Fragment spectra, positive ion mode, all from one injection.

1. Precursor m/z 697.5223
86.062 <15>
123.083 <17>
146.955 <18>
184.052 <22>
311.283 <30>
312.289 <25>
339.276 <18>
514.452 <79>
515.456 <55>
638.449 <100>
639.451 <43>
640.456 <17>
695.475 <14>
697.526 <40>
Likely formula C37H75N2O6P ([M+Na]+, ion C37H75N2NaO6P+). Confidence 0.74. Observed at 440 s.
Annotated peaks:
m/z 697.526 precursor
m/z 638.449 C34H66NNaO6P+ loss of C3H9N
m/z 312.289 C19H38NO2+

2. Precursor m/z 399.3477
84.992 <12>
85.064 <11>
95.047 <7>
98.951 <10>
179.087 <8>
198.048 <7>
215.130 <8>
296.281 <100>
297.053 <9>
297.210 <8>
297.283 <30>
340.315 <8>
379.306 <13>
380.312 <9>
No confident formula. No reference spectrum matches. Observed at 333 s.

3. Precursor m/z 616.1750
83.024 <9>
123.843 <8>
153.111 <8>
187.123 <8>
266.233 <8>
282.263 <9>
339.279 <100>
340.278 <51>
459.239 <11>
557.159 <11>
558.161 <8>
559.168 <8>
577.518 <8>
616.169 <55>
Low-mass fragments fit 83.024 C3H3N2O+. No confident formula. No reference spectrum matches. Observed at 327 s.

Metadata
Sample origin: Homo sapiens
MS platform: maXis
Preparation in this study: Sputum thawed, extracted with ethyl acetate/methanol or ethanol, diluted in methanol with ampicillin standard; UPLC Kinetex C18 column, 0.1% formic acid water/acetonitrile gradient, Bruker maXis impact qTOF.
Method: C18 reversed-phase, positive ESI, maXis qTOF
Material: sputum
Project: Cross Sectional CF Sputum Samples
MassIVE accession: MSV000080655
